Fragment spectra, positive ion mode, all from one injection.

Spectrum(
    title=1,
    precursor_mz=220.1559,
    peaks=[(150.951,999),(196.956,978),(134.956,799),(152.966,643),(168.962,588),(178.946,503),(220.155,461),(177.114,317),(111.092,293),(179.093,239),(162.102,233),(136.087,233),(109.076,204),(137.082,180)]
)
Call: By mass alone: 109.076 C6H9N2+. Retention time: 6.6 min.

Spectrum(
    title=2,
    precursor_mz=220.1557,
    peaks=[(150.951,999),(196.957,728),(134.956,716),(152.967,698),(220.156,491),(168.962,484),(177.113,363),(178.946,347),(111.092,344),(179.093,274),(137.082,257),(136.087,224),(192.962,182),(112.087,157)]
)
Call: By mass alone: 111.092 C6H11N2+. Retention time: 6.6 min.

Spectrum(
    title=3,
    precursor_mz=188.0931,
    peaks=[(188.093,999,"C9H10N5+ (precursor)"),(147.066,477,"C7H7N4+ (C2H3N lost)"),(161.082,362,"C8H9N4+ (HCN lost)"),(79.022,226),(148.074,175),(120.055,157,"C6H6N3+ (C3H4N2 lost)"),(147.079,121),(146.072,108,"C8H8N3+ (CH2N2 lost)"),(134.071,92,"C7H8N3+ (C2H2N2 lost)"),(110.071,91,"C5H8N3+ (C4H2N2 lost)"),(106.040,89,"C5H4N3+ (C4H6N2 lost)"),(69.045,86,"C3H5N2+"),(165.077,85),(59.061,66)]
)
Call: The ion is C9H10N5+. A better scan would help confirm this. Confidence 0.97. Retention time: 6.5 min.

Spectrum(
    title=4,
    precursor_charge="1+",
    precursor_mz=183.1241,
    peaks=[(113.963,999),(140.118,843,"C7H14N3+ (HNCO lost)"),(112.051,839,"C4H6N3O+ (C4H9N lost)"),(112.087,755,"C5H10N3+ (C3H5NO lost)"),(70.066,710,"C4H8N+"),(111.092,690,"C6H11N2+ (C2H4N2O lost)"),(131.974,605),(97.076,530,"C5H9N2+ (C3H6N2O lost)"),(183.125,485,"C8H15N4O+ (precursor)"),(125.107,480,"C7H13N2+ (CH2N2O lost)"),(59.061,460,"C2H7N2+"),(124.087,448,"C6H10N3+ (C2H5NO lost)"),(166.134,425),(110.071,359,"C5H8N3+ (C3H7NO lost)")]
)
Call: Best ion formula, uncertain: C8H15N4O+. Confidence 0.70. Retention time: 6.6 min.

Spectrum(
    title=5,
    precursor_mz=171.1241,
    peaks=[(113.107,999,"C6H13N2+ (CH2N2O lost)"),(154.134,666),(111.092,309,"C6H11N2+ (CH4N2O lost)"),(59.061,202,"C2H7N2+"),(72.081,197,"C4H10N+ (C3H5N3O lost)"),(85.076,175,"C4H9N2+ (C3H6N2O lost)"),(171.125,143,"C7H15N4O+ (precursor)"),(89.071,125,"C3H9N2O+ (C4H6N2 lost)"),(128.118,103,"C6H14N3+ (HNCO lost)"),(70.066,101,"C4H8N+"),(72.045,89,"C3H6NO+ (C4H9N3 lost)"),(110.071,83,"C5H8N3+ (C2H7NO lost)"),(60.056,67),(83.086,60)]
)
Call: C7H15N4O+; most likely C7H14N4O as [M+H]+. No structure assigned. Confidence 0.70. Retention time: 6.4 min.

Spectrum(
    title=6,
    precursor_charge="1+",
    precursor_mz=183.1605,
    peaks=[(113.964,999),(183.160,761,"C9H19N4+ (precursor)"),(112.087,740,"C5H10N3+ (C4H9N lost)"),(131.974,673),(140.118,646,"C7H14N3+ (C2H5N lost)"),(111.092,643,"C6H11N2+ (C3H8N2 lost)"),(112.050,614),(70.066,613,"C4H8N+"),(125.107,497,"C7H13N2+ (C2H6N2 lost)"),(97.076,432,"C5H9N2+ (C4H10N2 lost)"),(124.087,418,"C6H10N3+ (C3H9N lost)"),(159.969,410),(59.061,359,"C2H7N2+"),(166.133,356,"C9H16N3+ (NH3 lost)")]
)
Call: C9H19N4+; most likely C9H18N4 as [M+H]+. No structure assigned. Confidence 0.92. Retention time: 6.6 min.
Possible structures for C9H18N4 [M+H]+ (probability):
- 0.09 2,6,10,13-tetrazatricyclo[7.3.1.05,13]tridecane, C1CC2NCCC3NCCC(N1)N32
- 0.03 CN=NC1=CN(CCCN)CCC1
- 0.88 not listed

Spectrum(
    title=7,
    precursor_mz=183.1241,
    peaks=[(113.964,999),(112.087,869,"C5H10N3+ (C3H5NO lost)"),(70.066,839,"C4H8N+"),(131.974,806),(112.051,745,"C4H6N3O+ (C4H9N lost)"),(111.092,654,"C6H11N2+ (C2H4N2O lost)"),(140.118,639,"C7H14N3+ (HNCO lost)"),(125.107,589,"C7H13N2+ (CH2N2O lost)"),(183.125,560,"C8H15N4O+ (precursor)"),(124.087,483,"C6H10N3+ (C2H5NO lost)"),(97.076,475,"C5H9N2+ (C3H6N2O lost)"),(166.134,465),(159.969,450),(59.061,384,"C2H7N2+")]
)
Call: Best ion formula, uncertain: C8H15N4O+. Confidence 0.70. Retention time: 6.6 min.

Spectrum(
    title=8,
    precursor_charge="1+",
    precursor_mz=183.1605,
    peaks=[(113.964,999),(131.974,834),(183.160,692,"C9H19N4+ (precursor)"),(70.066,621,"C4H8N+"),(112.087,598,"C5H10N3+ (C4H9N lost)"),(112.050,574),(111.092,551,"C6H11N2+ (C3H8N2 lost)"),(140.118,536,"C7H14N3+ (C2H5N lost)"),(159.969,506),(125.107,463,"C7H13N2+ (C2H6N2 lost)"),(97.076,444,"C5H9N2+ (C4H10N2 lost)"),(59.061,381,"C2H7N2+"),(166.134,375,"C9H16N3+ (NH3 lost)"),(124.087,355,"C6H10N3+ (C3H9N lost)")]
)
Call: C9H19N4+; most likely C9H18N4 as [M+H]+. No structure assigned. Confidence 0.92. Retention time: 6.6 min.
Possible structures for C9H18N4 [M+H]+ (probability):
- 0.09 2,6,10,13-tetrazatricyclo[7.3.1.05,13]tridecane, C1CC2NCCC3NCCC(N1)N32
- 0.03 CN=NC1=CN(CCCN)CCC1
- 0.88 not listed

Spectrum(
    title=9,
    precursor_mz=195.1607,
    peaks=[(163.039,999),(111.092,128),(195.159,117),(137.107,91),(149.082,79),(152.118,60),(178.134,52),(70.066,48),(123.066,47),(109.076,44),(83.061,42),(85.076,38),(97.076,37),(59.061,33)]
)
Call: Best ion formula, uncertain: C10H19N4+. Some main peaks are unassigned, so the spectrum may be mixed. Retention time: 6.6 min.

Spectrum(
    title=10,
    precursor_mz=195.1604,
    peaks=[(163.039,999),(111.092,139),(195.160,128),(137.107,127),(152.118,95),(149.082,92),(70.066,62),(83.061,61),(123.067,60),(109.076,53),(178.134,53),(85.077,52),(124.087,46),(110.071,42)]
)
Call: Best ion formula, uncertain: C10H19N4+. Some main peaks are unassigned, so the spectrum may be mixed. Retention time: 6.6 min.

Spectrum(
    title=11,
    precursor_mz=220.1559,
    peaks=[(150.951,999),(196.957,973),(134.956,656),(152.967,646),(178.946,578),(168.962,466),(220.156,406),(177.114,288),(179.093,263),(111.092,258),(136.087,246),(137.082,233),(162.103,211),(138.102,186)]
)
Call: Not annotated. Retention time: 6.6 min.

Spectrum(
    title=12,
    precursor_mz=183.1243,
    peaks=[(111.092,999,"C6H11N2+ (C2H4N2O lost)"),(113.964,910),(140.118,827,"C7H14N3+ (HNCO lost)"),(112.087,800,"C5H10N3+ (C3H5NO lost)"),(131.974,795),(70.066,679,"C4H8N+"),(112.051,605,"C4H6N3O+ (C4H9N lost)"),(125.107,578,"C7H13N2+ (CH2N2O lost)"),(183.126,541,"C8H15N4O+ (precursor)"),(97.076,534,"C5H9N2+ (C3H6N2O lost)"),(124.087,517,"C6H10N3+ (C2H5NO lost)"),(159.969,467),(59.061,453,"C2H7N2+"),(166.134,439)]
)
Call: Best ion formula, uncertain: C8H15N4O+. Confidence 0.70. Retention time: 6.5 min.

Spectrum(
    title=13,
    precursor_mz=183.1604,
    peaks=[(113.964,999),(183.160,819,"C9H19N4+ (precursor)"),(140.118,779,"C7H14N3+ (C2H5N lost)"),(112.087,756,"C5H10N3+ (C4H9N lost)"),(131.974,702),(70.066,675,"C4H8N+"),(111.092,624,"C6H11N2+ (C3H8N2 lost)"),(112.051,622),(125.107,450,"C7H13N2+ (C2H6N2 lost)"),(97.076,449,"C5H9N2+ (C4H10N2 lost)"),(159.969,437),(124.087,391,"C6H10N3+ (C3H9N lost)"),(59.061,385,"C2H7N2+"),(72.082,357,"C4H10N+")]
)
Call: C9H19N4+; most likely C9H18N4 as [M+H]+. No structure assigned. A better scan would help confirm this. Confidence 0.85. Retention time: 6.4 min.
Possible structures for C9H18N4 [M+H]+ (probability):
- 0.07 2,6,10,13-tetrazatricyclo[7.3.1.05,13]tridecane, C1CC2NCCC3NCCC(N1)N32
- 0.03 CN=NC1=CN(CCCN)CCC1
- 0.90 not listed

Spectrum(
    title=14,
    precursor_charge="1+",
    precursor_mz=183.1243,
    peaks=[(113.964,999),(131.974,829),(112.087,611,"C5H10N3+ (C3H5NO lost)"),(112.051,491,"C4H6N3O+ (C4H9N lost)"),(111.092,490,"C6H11N2+ (C2H4N2O lost)"),(140.118,450,"C7H14N3+ (HNCO lost)"),(159.969,445),(70.066,442,"C4H8N+"),(183.125,388,"C8H15N4O+ (precursor)"),(125.107,362,"C7H13N2+ (CH2N2O lost)"),(59.061,353,"C2H7N2+"),(97.076,324,"C5H9N2+ (C3H6N2O lost)"),(166.134,286),(124.087,276,"C6H10N3+ (C2H5NO lost)")]
)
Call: C8H15N4O+; most likely C8H14N4O as [M+H]+. No structure assigned. Confidence 0.83. Retention time: 6.6 min.

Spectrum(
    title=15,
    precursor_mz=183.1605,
    peaks=[(113.963,999),(112.087,830,"C5H10N3+ (C4H9N lost)"),(131.974,768),(111.092,760,"C6H11N2+ (C3H8N2 lost)"),(140.118,738,"C7H14N3+ (C2H5N lost)"),(183.160,688,"C9H19N4+ (precursor)"),(70.066,639,"C4H8N+"),(112.050,614),(125.107,498,"C7H13N2+ (C2H6N2 lost)"),(97.076,459,"C5H9N2+ (C4H10N2 lost)"),(159.969,407),(124.087,406,"C6H10N3+ (C3H9N lost)"),(166.134,396,"C9H16N3+ (NH3 lost)"),(59.061,392,"C2H7N2+")]
)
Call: C9H19N4+; most likely C9H18N4 as [M+H]+. No structure assigned. Confidence 0.92. Retention time: 6.5 min.
Possible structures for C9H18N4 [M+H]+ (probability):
- 0.09 2,6,10,13-tetrazatricyclo[7.3.1.05,13]tridecane, C1CC2NCCC3NCCC(N1)N32
- 0.03 CN=NC1=CN(CCCN)CCC1
- 0.88 not listed

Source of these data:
MS platform: LTQ Orbitrap
Preparation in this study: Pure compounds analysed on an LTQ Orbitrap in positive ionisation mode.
Sample metadata: material: pure plant-derived natural compound; method: LTQ Orbitrap, positive mode; run type: standard
Title: MSMS-Chooser-[PF021361-STds]
